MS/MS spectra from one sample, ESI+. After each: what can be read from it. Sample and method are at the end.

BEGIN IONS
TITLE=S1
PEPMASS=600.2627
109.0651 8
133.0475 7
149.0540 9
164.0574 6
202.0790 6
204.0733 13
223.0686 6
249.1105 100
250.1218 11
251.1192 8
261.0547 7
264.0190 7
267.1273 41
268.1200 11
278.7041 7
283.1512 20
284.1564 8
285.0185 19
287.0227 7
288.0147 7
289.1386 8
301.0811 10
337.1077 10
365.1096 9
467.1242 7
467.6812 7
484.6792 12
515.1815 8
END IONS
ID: Best ion formula, uncertain: C28H42NO13+. This scan alone may not settle the call. Eluted at 2.6 min.

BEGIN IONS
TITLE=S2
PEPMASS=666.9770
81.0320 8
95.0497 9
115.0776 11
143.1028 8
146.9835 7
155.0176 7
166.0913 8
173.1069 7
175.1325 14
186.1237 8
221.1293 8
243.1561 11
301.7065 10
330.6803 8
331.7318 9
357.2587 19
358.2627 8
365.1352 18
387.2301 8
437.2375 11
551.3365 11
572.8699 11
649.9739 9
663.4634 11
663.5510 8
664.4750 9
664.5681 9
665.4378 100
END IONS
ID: By mass alone: 173.1069 C11H13N2+, 95.0497 C6H7O+. Eluted at 7.9 min.

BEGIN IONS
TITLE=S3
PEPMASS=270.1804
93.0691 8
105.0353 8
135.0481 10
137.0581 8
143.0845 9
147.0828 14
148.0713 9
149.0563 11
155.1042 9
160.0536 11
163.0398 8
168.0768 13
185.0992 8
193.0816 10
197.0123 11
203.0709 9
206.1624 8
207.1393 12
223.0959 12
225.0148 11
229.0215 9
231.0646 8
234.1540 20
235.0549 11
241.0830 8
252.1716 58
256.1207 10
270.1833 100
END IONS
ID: By mass alone: 168.0768 C7H10N3O2+. Eluted at 2.3 min.

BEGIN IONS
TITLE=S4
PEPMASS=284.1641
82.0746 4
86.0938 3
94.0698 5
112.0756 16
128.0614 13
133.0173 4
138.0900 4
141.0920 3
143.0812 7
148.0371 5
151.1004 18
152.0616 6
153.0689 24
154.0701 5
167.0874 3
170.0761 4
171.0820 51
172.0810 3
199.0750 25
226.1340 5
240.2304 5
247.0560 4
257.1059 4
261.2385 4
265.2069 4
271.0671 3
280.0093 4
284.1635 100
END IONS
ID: Ranked ion formulas (unconfirmed): C10H26N3O4S+ (48% of fragment height). By mass alone: 112.0756 C6H10NO+. Eluted at 4.6 min.

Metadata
Organism: Homo sapiens
Instrument: maXis
Material: feces
Project: Danone fermentation study
Tags: fecal, fermentation, fermented foods
